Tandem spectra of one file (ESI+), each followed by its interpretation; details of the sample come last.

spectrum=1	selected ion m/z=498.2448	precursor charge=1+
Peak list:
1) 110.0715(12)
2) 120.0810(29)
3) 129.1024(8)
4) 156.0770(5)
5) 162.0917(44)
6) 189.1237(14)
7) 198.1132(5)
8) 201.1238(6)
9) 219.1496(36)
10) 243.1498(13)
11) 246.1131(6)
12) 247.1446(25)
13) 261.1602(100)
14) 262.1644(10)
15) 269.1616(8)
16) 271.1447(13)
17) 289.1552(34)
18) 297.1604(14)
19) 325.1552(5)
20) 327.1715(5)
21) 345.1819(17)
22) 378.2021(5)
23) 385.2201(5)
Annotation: Ion C23H36N3O9+, likely [M+H]+ of C23H35N3O9; structure open. Estimated probability 0.86. tR 2.8 min.
Peaks: 378.2021 C19H28N3O5+; 345.1819 C19H25N2O4+; 289.1552 C16H21N2O3+; 271.1447 C16H19N2O2+; 261.1602 C15H21N2O2+; 247.1446 C14H19N2O2+; 246.1131 C14H16NO3+; 243.1498 C15H19N2O+; 219.1496 C13H19N2O+; 201.1238 C9H17N2O3+; 198.1132 C10H16NO3+; 189.1237 C8H17N2O3+; 162.0917 C10H12NO+; 156.0770 C6H10N3O2+; 110.0715 C5H8N3+

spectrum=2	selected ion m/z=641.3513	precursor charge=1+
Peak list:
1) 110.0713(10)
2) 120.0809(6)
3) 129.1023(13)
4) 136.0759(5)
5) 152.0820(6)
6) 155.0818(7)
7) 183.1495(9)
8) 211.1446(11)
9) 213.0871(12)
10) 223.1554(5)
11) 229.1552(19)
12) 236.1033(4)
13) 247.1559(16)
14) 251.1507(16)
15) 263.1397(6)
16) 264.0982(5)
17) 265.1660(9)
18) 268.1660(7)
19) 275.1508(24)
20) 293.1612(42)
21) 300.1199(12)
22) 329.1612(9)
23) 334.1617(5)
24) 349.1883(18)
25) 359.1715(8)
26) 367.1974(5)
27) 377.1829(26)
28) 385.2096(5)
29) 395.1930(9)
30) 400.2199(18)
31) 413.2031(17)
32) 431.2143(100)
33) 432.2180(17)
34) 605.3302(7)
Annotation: Ion C29H49N6O10+, likely [M+H]+ of C29H48N6O10; structure open. This scan alone may not settle the call. Estimated probability 0.75. tR 2.8 min.
Peaks: 605.3302 C29H45N6O8+; 431.2143 C18H31N4O8+; 413.2031 C18H29N4O7+; 400.2199 C17H30N5O6+; 377.1829 C18H25N4O5+; 349.1883 C17H25N4O4+; 334.1617 C13H24N3O7+; 329.1612 C17H21N4O3+; 300.1199 C12H18N3O6+; 293.1612 C14H21N4O3+; 275.1508 C14H19N4O2+; 268.1660 C13H22N3O3+; 265.1660 C13H21N4O2+; 264.0982 C12H14N3O4+; 263.1397 C14H19N2O3+; 251.1507 C12H19N4O2+; 247.1559 C13H19N4O+; 236.1033 C11H14N3O3+; 229.1552 C11H21N2O3+; 223.1554 C11H19N4O+; 213.0871 C9H13N2O4+; 211.1446 C11H19N2O2+; 183.1495 C10H19N2O+; 155.0818 C7H11N2O2+; 152.0820 C7H10N3O+; 136.0759 C8H10NO+; 110.0713 C5H8N3+

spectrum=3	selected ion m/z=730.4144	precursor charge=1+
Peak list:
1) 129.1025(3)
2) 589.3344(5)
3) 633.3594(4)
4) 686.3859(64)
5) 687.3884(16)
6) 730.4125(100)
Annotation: Tentatively CC(C)C(NC(=O)C(NC(=O)C1CCCN1C(=O)C(N)C(C)O)C(C)C)C(=O)NC(C(=O)N1CCCC1C(=O)N1CCCC1C(=O)O)C(C)C or a related isomer (C34H57N7O9, [M+Na]+). Another ion of the same compound would help confirm this. Estimated probability 0.53. tR 2.7 min.

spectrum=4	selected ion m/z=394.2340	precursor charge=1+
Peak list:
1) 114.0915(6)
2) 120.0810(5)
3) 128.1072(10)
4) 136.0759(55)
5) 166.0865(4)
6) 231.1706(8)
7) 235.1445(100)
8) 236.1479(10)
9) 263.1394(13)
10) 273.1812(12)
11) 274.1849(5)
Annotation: Tentatively Tyr-Val-Ile, CCC(C)C(NC(=O)C(NC(=O)C(N)Cc1ccc(O)cc1)C(C)C)C(=O)O or a related isomer (C20H31N3O5, [M+H]+). Estimated probability 0.52. tR 2.6 min.
Peaks: 273.1812 C13H25N2O4+; 263.1394 C14H19N2O3+; 235.1445 C13H19N2O2+; 231.1706 C11H23N2O3+; 166.0865 C9H12NO2+; 136.0759 C8H10NO+; 128.1072 C7H14NO+; 114.0915 C6H12NO+
Candidates for C20H31N3O5 [M+H]+, with the chance of each: Tyr-Val-Leu, CC(C)CC(NC(=O)C(NC(=O)C(N)Cc1ccc(O)cc1)C(C)C)C(=O)O: 0.11; Tyr-Val-Ile, CCC(C)C(NC(=O)C(NC(=O)C(N)Cc1ccc(O)cc1)C(C)C)C(=O)O: 0.07; other: 0.82

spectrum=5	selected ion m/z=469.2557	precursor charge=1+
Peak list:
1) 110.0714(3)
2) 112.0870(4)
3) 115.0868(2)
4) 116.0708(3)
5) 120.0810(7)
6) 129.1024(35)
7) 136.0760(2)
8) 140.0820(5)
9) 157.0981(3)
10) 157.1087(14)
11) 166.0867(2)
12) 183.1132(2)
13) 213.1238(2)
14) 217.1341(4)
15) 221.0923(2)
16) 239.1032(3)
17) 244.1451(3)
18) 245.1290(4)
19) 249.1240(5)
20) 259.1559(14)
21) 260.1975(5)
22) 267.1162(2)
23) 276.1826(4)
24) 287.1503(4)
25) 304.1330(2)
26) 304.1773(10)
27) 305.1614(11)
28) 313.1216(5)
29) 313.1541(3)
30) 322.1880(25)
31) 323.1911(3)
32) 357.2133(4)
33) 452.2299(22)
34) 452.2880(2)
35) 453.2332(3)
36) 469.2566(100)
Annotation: Tentatively Arg-Phe-Phe, NC(N)=NCCCC(N)C(=O)NC(Cc1ccccc1)C(=O)NC(Cc1ccccc1)C(=O)O or a related isomer (C24H32N6O4, [M+H]+). Likely class: Polypeptides. Estimated probability 0.52. tR 2.6 min.
Peaks: 469.2566 C24H33N6O4+ (precursor); 452.2299 C24H30N5O4+; 322.1880 C15H24N5O3+; 313.1541 C18H21N2O3+; 305.1614 C15H21N4O3+; 304.1773 C15H22N5O2+; 304.1330 C20H18NO2+; 287.1503 C15H19N4O2+; 276.1826 C14H22N5O+; 260.1975 C12H26N3O3+; 259.1559 C14H19N4O+; 249.1240 C13H17N2O3+; 245.1290 C14H17N2O2+; 244.1451 C14H18N3O+; 239.1032 C11H15N2O4+; 221.0923 C11H13N2O3+; 217.1341 C13H17N2O+; 213.1238 C10H17N2O3+; 183.1132 C9H15N2O2+; 166.0867 C9H12NO2+; 157.1087 C6H13N4O+; 157.0981 C7H13N2O2+; 140.0820 C6H10N3O+; 136.0760 C8H10NO+; 116.0708 C5H10NO2+; 115.0868 C5H11N2O+; 112.0870 C5H10N3+; 110.0714 C5H8N3+
Candidates for C24H32N6O4 [M+H]+, with the chance of each: Arg-Phe-Phe, NC(N)=NCCCC(N)C(=O)NC(Cc1ccccc1)C(=O)NC(Cc1ccccc1)C(=O)O: 0.39; Phe-Arg-Phe, NC(N)=NCCCC(NC(=O)C(N)Cc1ccccc1)C(=O)NC(Cc1ccccc1)C(=O)O: 0.05; other: 0.56

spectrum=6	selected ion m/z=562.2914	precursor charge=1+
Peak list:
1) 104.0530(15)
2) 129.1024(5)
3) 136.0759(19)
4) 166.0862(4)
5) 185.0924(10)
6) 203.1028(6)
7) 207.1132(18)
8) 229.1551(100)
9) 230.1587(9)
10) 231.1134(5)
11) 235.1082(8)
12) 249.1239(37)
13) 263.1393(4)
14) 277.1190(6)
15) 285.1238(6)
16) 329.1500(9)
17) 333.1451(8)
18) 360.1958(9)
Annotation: Ion C24H44N5O8S+, likely [M+H]+ of C24H43N5O8S; structure open. This scan alone may not settle the call. Estimated probability 0.83. tR 2.8 min.
Peaks: 360.1958 C16H30N3O4S+; 333.1451 C9H25N4O7S+; 329.1500 C10H25N4O6S+; 277.1190 C14H17N2O4+; 263.1393 C14H19N2O3+; 249.1239 C13H17N2O3+; 235.1082 C12H15N2O3+; 231.1134 C13H15N2O2+; 229.1551 C11H21N2O3+; 207.1132 C11H15N2O2+; 203.1028 C8H15N2O4+; 185.0924 C8H13N2O3+; 166.0862 C9H12NO2+; 136.0759 C8H10NO+; 104.0530 C4H10NS+

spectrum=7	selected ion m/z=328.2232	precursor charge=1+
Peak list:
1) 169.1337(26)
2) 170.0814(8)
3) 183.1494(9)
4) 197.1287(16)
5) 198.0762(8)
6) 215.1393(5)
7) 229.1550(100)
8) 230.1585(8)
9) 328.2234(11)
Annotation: Ion C16H30N3O4+, likely [M+H]+ of C16H29N3O4; structure open. Likely class: Carboxylic acids and derivatives. Estimated probability 0.99. tR 2.6 min.
Peaks: 328.2234 C16H30N3O4+ (precursor); 229.1550 C11H21N2O3+; 215.1393 C10H19N2O3+; 198.0762 C9H12NO4+; 197.1287 C10H17N2O2+; 183.1494 C10H19N2O+; 170.0814 C8H12NO3+; 169.1337 C9H17N2O+
Candidates for C16H29N3O4 [M+H]+, with the chance of each: Diprotin B, CC(C)CC(NC(=O)C1CCCN1C(=O)C(N)C(C)C)C(=O)O: 0.19; CCC(C)C(NC(=O)C1CCCN1C(=O)C(N)C(C)C)C(=O)O: 0.09; other: 0.72

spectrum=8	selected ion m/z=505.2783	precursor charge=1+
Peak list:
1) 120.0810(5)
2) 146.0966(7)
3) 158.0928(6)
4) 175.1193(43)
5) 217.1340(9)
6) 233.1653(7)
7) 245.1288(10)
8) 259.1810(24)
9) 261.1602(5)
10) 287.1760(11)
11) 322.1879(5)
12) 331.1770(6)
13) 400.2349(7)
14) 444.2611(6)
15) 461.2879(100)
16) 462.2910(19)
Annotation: Tentative composition C24H37N6O6+. Estimated probability 0.76. tR 2.7 min.
Peaks: 461.2879 C23H37N6O4+; 444.2611 C23H34N5O4+; 400.2349 C21H30N5O3+; 331.1770 C17H23N4O3+; 322.1879 C15H24N5O3+; 287.1760 C17H23N2O2+; 261.1602 C15H21N2O2+; 259.1810 C16H23N2O+; 245.1288 C14H17N2O2+; 233.1653 C14H21N2O+; 217.1340 C13H17N2O+; 175.1193 C6H15N4O2+; 158.0928 C6H12N3O2+; 146.0966 C10H12N+

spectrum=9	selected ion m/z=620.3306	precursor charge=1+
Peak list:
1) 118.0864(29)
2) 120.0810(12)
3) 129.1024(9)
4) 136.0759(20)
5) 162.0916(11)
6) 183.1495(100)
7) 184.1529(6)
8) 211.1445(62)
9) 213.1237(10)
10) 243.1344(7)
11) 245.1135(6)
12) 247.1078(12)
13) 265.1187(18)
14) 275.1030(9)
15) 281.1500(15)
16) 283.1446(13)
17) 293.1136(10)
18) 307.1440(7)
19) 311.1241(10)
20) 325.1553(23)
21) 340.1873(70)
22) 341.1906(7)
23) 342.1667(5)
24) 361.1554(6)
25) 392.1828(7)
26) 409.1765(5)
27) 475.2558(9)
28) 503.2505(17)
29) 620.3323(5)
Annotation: Ion C30H46N5O9+, likely [M+H]+ of C30H45N5O9; structure open. Estimated probability 0.89. tR 2.7 min.
Peaks: 620.3323 C30H46N5O9+ (precursor); 503.2505 C25H35N4O7+; 475.2558 C24H35N4O6+; 392.1828 C19H26N3O6+; 342.1667 C15H24N3O6+; 340.1873 C16H26N3O5+; 325.1553 C19H21N2O3+; 311.1241 C14H19N2O6+; 307.1440 C19H19N2O2+; 293.1136 C14H17N2O5+; 283.1446 C17H19N2O2+; 281.1500 C14H21N2O4+; 275.1030 C14H15N2O4+; 265.1187 C13H17N2O4+; 247.1078 C13H15N2O3+; 245.1135 C10H17N2O5+; 243.1344 C11H19N2O4+; 213.1237 C10H17N2O3+; 211.1445 C11H19N2O2+; 183.1495 C10H19N2O+; 162.0916 C10H12NO+; 136.0759 C8H10NO+; 118.0864 C5H12NO2+

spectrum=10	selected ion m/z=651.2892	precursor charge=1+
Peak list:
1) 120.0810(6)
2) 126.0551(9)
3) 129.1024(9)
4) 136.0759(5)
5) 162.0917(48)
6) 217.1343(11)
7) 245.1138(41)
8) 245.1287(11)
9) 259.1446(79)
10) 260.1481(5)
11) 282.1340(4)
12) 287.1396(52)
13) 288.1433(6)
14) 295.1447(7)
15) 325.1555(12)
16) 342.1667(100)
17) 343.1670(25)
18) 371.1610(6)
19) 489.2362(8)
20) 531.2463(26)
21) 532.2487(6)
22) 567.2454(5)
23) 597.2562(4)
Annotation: Tentative composition C30H43N4O12+. Estimated probability 0.64. tR 2.8 min.
Peaks: 597.2562 C30H37N4O9+; 531.2463 C26H35N4O8+; 371.1610 C20H23N2O5+; 343.1670 C22H21N3O+•; 342.1667 C15H24N3O6+; 325.1555 C19H21N2O3+; 295.1447 C18H19N2O2+; 287.1396 C16H19N2O3+; 282.1340 C14H20NO5+; 259.1446 C15H19N2O2+; 245.1287 C14H17N2O2+; 245.1138 C10H17N2O5+; 217.1343 C13H17N2O+; 162.0917 C10H12NO+; 136.0759 C8H10NO+; 126.0551 C6H8NO2+

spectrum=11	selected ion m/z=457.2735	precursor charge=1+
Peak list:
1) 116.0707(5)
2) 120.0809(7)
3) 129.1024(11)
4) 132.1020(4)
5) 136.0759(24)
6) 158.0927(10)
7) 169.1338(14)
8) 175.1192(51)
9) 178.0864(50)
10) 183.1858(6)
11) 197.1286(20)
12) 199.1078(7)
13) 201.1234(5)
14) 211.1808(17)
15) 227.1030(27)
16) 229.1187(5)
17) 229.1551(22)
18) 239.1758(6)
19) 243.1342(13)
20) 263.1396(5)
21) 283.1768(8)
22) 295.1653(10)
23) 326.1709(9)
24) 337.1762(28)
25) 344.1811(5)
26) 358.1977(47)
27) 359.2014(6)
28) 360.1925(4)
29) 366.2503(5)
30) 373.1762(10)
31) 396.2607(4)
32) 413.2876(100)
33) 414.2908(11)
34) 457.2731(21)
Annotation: Fragments with one fitting formula: 169.1338 C9H17N2O+, 158.0927 C6H12N3O2+, 136.0759 C8H10NO+. Commonly read as 136.0759 (tyrosine immonium), though other structures fit. tR 2.6 min.

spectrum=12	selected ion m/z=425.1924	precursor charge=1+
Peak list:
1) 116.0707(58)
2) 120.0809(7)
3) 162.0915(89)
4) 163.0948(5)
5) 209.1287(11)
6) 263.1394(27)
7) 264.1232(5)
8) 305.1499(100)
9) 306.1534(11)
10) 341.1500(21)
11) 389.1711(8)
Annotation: Ion C20H29N2O8+, likely [M+H]+ of C20H28N2O8; structure open. Estimated probability 0.78. tR 2.6 min.
Peaks: 389.1711 C20H25N2O6+; 341.1500 C19H21N2O4+; 305.1499 C16H21N2O4+; 264.1232 C14H18NO4+; 263.1394 C14H19N2O3+; 209.1287 C11H17N2O2+; 162.0915 C10H12NO+; 116.0707 C5H10NO2+

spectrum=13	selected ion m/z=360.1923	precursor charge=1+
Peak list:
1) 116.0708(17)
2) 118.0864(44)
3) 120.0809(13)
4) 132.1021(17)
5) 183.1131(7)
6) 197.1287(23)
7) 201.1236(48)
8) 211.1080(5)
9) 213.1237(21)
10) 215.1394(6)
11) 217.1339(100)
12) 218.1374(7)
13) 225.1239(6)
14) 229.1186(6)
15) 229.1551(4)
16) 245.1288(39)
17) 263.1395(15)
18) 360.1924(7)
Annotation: Tentatively Pro-Phe-Pro, O=C(NC(Cc1ccccc1)C(=O)N1CCCC1C(=O)O)C1CCCN1 or a related isomer (C19H25N3O4, [M+H]+). Estimated probability 0.51. tR 2.7 min.
Peaks: 360.1924 C19H26N3O4+ (precursor); 263.1395 C14H19N2O3+; 245.1288 C14H17N2O2+; 229.1551 C11H21N2O3+; 229.1186 C10H17N2O4+; 225.1239 C11H17N2O3+; 217.1339 C13H17N2O+; 215.1394 C10H19N2O3+; 213.1237 C10H17N2O3+; 211.1080 C10H15N2O3+; 201.1236 C9H17N2O3+; 197.1287 C10H17N2O2+; 183.1131 C9H15N2O2+; 132.1021 C6H14NO2+; 118.0864 C5H12NO2+; 116.0708 C5H10NO2+
Candidates for C19H25N3O4 [M+H]+, with the chance of each: Pro-Phe-Pro, O=C(NC(Cc1ccccc1)C(=O)N1CCCC1C(=O)O)C1CCCN1: 0.28; Phe-Pro-Pro, NC(Cc1ccccc1)C(=O)N1CCCC1C(=O)N1CCCC1C(=O)O: 0.22; other: 0.50

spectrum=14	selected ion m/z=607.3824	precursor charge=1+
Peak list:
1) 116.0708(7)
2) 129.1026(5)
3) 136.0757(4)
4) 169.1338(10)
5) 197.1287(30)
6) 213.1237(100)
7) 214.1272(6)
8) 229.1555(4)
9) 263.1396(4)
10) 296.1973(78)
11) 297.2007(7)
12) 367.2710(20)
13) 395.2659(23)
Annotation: Tentatively CC(C)C(NC(=O)C1CCCN1)C(=O)NC(C(=O)NC(C(=O)N1CCCC1C(=O)N1CCCC1C(=O)O)C(C)C)C(C)C or a related isomer (C30H50N6O7, [M+H]+). Likely class: Polypeptides. Estimated probability 0.65. tR 2.6 min.
Peaks: 395.2659 C20H35N4O4+; 367.2710 C19H35N4O3+; 296.1973 C15H26N3O3+; 263.1396 C14H19N2O3+; 229.1555 C11H21N2O3+; 213.1237 C10H17N2O3+; 197.1287 C10H17N2O2+; 169.1338 C9H17N2O+; 136.0757 C8H10NO+; 116.0708 C5H10NO2+
Candidates for C30H50N6O7 [M+H]+, with the chance of each: CC(C)C(NC(=O)C1CCCN1)C(=O)NC(C(=O)NC(C(=O)N1CCCC1C(=O)N1CCCC1C(=O)O)C(C)C)C(C)C: 0.65; CC(C)C(N)C(=O)N1CCCC1C(=O)NC(C(=O)NC(C(=O)N1CCCC1C(=O)N1CCCC1C(=O)O)C(C)C)C(C)C (in silico): 0.04; other: 0.31

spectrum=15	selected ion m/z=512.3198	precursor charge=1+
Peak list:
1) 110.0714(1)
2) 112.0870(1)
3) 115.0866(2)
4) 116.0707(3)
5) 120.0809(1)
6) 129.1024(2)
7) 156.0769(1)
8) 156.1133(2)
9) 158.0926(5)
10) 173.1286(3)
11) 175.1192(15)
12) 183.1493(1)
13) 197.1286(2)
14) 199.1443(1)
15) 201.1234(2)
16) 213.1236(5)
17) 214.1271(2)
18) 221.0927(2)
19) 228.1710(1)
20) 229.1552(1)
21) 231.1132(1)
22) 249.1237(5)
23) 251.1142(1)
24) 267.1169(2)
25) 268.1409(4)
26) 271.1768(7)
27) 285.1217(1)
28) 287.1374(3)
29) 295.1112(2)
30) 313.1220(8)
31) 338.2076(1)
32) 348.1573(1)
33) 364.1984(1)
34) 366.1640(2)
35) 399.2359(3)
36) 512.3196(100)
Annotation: Ion C23H42N7O6+, likely [M+H]+ of C23H41N7O6; structure open. Estimated probability 0.80. tR 2.6 min.
Peaks: 512.3196 C23H42N7O6+ (precursor); 399.2359 C17H31N6O5+; 366.1640 C15H22N6O5+•; 364.1984 C17H26N5O4+; 338.2076 C17H28N3O4+; 287.1374 C13H21NO6+•; 271.1768 C12H23N4O3+; 268.1409 C11H18N5O3+; 251.1142 C11H15N4O3+; 249.1237 C13H17N2O3+; 231.1132 C13H15N2O2+; 229.1552 C11H21N2O3+; 228.1710 C11H22N3O2+; 221.0927 C11H13N2O3+; 213.1236 C10H17N2O3+; 201.1234 C9H17N2O3+; 199.1443 C10H19N2O2+; 197.1286 C10H17N2O2+; 183.1493 C10H19N2O+; 175.1192 C6H15N4O2+; 173.1286 C8H17N2O2+; 158.0926 C6H12N3O2+; 156.1133 C7H14N3O+; 156.0769 C6H10N3O2+; 116.0707 C5H10NO2+; 115.0866 C5H11N2O+; 112.0870 C5H10N3+; 110.0714 C5H8N3+

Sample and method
Organism or sample type: Variovorax sp. OK202
Acquired on: Q Exactive
Study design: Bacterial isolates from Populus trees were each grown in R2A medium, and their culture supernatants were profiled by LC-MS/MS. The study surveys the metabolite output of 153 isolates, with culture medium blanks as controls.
Sample: medium: R2A; method: C18 reverse phase, positive mode, Q Exactive; strain: Variovorax sp. OK202; material: culture supernatant; extract: methanol-water (1:1)
Study: Populus trees 153 microbial isolates
